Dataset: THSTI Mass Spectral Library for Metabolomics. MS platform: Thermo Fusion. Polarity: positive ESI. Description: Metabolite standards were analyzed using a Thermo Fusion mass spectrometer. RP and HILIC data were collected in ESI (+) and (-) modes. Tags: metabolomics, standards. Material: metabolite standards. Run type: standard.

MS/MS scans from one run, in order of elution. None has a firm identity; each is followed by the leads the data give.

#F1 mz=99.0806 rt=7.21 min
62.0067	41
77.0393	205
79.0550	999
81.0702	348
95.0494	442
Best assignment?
Losses from the precursor: H2O to 81.0702. C6H11O+; most likely C6H10O as [M+H]+. No structure assigned.

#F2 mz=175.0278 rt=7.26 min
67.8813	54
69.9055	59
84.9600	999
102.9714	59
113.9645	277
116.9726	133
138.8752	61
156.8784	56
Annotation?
Likely inorganic or metal-containing ion. Estimated probability 0.80.

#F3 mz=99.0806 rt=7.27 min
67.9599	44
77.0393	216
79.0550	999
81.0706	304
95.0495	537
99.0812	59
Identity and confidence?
Losses from the precursor: H2O to 81.0706. C6H11O+; most likely C6H10O as [M+H]+. No structure assigned.

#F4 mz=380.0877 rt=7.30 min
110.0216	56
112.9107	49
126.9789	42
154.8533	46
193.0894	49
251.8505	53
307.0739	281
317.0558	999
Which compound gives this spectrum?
Formula candidates: C15H20NNaO7P+ (70% of fragment height).

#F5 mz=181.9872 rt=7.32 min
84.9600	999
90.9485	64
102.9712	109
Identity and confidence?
Likely inorganic or metal-containing ion. A better scan would help confirm this. Estimated probability 0.78.

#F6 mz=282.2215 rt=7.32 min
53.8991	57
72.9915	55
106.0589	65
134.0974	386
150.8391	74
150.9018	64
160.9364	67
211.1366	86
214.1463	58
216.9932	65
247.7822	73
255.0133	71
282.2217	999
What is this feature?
C20H28N+; most likely C20H27N as [M+H]+. No structure assigned.

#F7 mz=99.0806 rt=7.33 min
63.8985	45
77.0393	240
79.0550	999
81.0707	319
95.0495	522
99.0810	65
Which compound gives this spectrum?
Losses from the precursor: H2O to 81.0707. C6H11O+; most likely C6H10O as [M+H]+. No structure assigned.

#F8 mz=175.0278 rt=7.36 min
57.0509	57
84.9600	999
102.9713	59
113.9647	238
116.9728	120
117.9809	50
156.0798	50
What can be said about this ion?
Likely inorganic or metal-containing ion. Estimated probability 0.80.

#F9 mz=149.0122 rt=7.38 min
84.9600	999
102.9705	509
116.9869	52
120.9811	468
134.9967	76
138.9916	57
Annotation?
Likely inorganic or metal-containing ion. Estimated probability 0.80.

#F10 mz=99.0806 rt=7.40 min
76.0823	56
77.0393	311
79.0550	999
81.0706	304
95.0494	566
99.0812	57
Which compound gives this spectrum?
Losses from the precursor: H2O to 81.0706. C6H11O+; most likely C6H10O as [M+H]+. No structure assigned.

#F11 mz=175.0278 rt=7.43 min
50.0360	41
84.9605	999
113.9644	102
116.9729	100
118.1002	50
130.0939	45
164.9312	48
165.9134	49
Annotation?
Likely inorganic or metal-containing ion. A better scan would help confirm this. Estimated probability 0.78.

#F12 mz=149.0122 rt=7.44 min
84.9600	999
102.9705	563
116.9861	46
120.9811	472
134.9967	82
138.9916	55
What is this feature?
Likely inorganic or metal-containing ion. Estimated probability 0.80.

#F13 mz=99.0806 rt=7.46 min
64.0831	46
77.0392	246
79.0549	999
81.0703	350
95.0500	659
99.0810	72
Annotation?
Losses from the precursor: H2O to 81.0703. C6H11O+; most likely C6H10O as [M+H]+. No structure assigned.

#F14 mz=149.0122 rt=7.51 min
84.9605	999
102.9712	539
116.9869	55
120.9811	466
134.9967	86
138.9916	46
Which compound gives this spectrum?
Likely inorganic or metal-containing ion. Estimated probability 0.80.

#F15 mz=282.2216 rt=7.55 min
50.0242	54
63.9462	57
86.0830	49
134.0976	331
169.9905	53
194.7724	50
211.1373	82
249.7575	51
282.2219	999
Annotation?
C20H28N+; most likely C20H27N as [M+H]+. No structure assigned. Estimated probability 0.82.

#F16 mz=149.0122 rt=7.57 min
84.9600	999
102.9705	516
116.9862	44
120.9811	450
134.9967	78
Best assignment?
Likely inorganic or metal-containing ion. Estimated probability 0.80.

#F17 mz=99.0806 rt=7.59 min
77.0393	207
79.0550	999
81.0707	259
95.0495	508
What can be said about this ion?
Losses from the precursor: H2O to 81.0707. C6H11O+; most likely C6H10O as [M+H]+. No structure assigned.

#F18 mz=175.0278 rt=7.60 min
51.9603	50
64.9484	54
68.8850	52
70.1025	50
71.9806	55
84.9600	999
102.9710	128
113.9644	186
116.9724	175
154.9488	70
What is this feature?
Likely inorganic or metal-containing ion. Estimated probability 0.80.

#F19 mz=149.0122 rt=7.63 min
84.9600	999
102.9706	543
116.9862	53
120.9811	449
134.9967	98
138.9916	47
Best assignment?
Likely inorganic or metal-containing ion. Estimated probability 0.80.
